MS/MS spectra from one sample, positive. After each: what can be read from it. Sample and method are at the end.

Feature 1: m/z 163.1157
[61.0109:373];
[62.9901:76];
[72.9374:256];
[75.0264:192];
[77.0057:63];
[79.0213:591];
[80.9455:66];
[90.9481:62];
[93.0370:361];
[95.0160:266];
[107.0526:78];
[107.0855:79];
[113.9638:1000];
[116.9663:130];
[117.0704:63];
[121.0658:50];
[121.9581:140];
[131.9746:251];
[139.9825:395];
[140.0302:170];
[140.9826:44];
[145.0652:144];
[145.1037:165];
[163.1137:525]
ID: No formula scored well. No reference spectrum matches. Observed at 3.2 min.

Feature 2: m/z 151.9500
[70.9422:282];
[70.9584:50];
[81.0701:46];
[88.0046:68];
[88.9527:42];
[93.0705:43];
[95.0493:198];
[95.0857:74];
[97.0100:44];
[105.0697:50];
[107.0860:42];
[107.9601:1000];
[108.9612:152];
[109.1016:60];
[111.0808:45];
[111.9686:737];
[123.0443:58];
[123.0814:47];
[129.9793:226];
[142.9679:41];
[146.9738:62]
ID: Likely inorganic or metal-containing ion. Confidence 0.80. Observed at 3.8 min.

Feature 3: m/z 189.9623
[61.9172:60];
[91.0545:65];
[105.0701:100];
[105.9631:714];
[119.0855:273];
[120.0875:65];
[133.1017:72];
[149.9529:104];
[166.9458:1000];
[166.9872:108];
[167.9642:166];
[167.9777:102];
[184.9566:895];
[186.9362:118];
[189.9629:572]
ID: Likely inorganic or metal-containing ion. Confidence 0.80. Observed at 4.0 min.

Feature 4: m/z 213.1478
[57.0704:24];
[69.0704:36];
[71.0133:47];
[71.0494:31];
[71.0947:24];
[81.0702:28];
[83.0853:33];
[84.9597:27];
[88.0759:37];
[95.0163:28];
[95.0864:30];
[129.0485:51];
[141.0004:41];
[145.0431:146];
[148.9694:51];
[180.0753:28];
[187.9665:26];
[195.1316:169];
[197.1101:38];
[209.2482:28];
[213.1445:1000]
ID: By mass alone: 95.0864 C7H11+, 83.0853 C6H11+, 81.0702 C6H9+, 71.0494 C4H7O+, 71.0133 C3H3O2+, 69.0704 C5H9+, 57.0704 C4H9+. No formula scored well. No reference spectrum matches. Observed at 3.8 min.

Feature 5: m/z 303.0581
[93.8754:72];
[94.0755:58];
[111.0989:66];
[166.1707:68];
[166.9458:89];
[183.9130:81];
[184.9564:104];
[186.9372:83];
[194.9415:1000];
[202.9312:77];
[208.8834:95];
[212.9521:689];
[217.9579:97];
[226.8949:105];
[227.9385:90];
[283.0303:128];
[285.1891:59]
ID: Likely inorganic or metal-containing ion. Confidence 0.80. Observed at 4.1 min.

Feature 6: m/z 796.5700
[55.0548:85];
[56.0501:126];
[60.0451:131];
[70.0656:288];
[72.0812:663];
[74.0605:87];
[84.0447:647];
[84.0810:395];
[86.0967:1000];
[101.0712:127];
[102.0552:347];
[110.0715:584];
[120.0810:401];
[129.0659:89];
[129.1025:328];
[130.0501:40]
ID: By mass alone: 129.1025 C6H13N2O+, 129.0659 C5H9N2O2+, 120.0810 C8H10N+, 110.0715 C5H8N3+, 102.0552 C4H8NO2+, 101.0712 C4H9N2O+, 86.0967 C5H12N+, 84.0810 C5H10N+, 84.0447 C4H6NO+, 74.0605 C3H8NO+, 72.0812 C4H10N+, 70.0656 C4H8N+, 60.0451 C2H6NO+, 56.0501 C3H6N+, 55.0548 C4H7+. No formula scored well. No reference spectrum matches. Observed at 4.1 min.

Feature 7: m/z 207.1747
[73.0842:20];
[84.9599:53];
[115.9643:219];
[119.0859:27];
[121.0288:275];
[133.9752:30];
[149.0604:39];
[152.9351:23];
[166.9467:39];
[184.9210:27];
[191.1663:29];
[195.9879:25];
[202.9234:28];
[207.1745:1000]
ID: Ion formula probably C14H23O+. This ion alone may not settle the call. Observed at 3.8 min.

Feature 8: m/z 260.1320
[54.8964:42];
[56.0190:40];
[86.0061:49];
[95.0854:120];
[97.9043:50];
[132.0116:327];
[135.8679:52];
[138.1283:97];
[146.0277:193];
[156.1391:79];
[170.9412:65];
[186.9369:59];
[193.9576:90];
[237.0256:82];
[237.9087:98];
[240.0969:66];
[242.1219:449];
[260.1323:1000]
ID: Ion formula probably C12H22NO3S+. Confidence 0.76. Observed at 3.6 min.
Peaks: 86.0061 C3H4NS+; 95.0854 C7H11+; 132.0116 C4H6NO2S+; 138.1283 C9H16N+; 146.0277 C5H8NO2S+; 156.1391 C9H18NO+; 242.1219 C12H20NO2S+ (H2O lost); 260.1323 C12H22NO3S+ precursor

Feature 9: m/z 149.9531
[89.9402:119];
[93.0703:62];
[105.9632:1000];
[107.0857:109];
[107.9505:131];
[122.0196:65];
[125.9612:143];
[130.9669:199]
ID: Precursor loses CO2 to 105.9632. No formula scored well. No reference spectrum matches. Observed at 4.1 min.

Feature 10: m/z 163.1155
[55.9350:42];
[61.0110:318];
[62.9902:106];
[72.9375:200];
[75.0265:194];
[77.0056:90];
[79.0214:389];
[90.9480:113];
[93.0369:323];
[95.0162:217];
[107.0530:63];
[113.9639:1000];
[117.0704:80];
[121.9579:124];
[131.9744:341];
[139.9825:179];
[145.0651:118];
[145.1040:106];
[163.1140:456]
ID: Ion formula probably C8H19OS+. Some main peaks are unassigned, so the spectrum may be mixed. Observed at 3.8 min.

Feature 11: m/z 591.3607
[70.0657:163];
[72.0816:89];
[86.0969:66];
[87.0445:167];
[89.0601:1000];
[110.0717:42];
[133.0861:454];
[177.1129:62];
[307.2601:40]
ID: By mass alone: 133.0861 C6H13O3+, 89.0601 C4H9O2+, 87.0445 C4H7O2+, 86.0969 C5H12N+, 72.0816 C4H10N+, 70.0657 C4H8N+. Formula candidates: C27H51N4O10+ (95% of fragment height). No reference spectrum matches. Observed at 3.1 min.

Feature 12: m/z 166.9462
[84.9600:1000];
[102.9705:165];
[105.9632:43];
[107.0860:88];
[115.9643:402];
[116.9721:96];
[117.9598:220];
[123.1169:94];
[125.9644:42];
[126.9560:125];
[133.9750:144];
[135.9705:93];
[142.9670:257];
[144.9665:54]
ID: Likely inorganic or metal-containing ion. Confidence 0.65. Observed at 3.6 min.

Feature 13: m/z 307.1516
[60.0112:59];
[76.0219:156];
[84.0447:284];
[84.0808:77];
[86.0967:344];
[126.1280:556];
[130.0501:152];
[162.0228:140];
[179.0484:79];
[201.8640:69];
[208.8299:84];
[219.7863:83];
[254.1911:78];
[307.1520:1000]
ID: By mass alone: 130.0501 C5H8NO3+, 126.1280 C8H16N+, 86.0967 C5H12N+, 84.0808 C5H10N+, 84.0447 C4H6NO+. Formula candidates: C13H27N2O2S2+ (51% of fragment height). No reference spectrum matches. Observed at 2.8 min.

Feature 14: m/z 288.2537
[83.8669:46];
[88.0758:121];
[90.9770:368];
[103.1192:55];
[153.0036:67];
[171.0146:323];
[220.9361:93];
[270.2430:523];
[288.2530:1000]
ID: Precursor loses H2O to 270.2430. By mass alone: 88.0758 C4H10NO+. No formula scored well. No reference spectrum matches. Observed at 3.5 min.

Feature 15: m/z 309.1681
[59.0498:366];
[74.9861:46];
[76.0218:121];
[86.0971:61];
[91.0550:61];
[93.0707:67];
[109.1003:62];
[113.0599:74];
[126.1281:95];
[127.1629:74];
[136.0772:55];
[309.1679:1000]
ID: By mass alone: 126.1281 C8H16N+, 113.0599 C6H9O2+, 93.0707 C7H9+, 91.0550 C7H7+, 86.0971 C5H12N+, 59.0498 C3H7O+. No formula scored well. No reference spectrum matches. Observed at 3.5 min.

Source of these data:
Species: Mus musculus
Acquired on: Q Exactive
Preparation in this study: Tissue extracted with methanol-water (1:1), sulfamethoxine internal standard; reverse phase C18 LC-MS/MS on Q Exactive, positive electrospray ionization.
Sample: sex: female; extract: methanol-water (1:1); material: vagina; method: C18 reverse phase, positive ESI, Q Exactive
Dataset: ABX 3D Mouse Plates 17-21
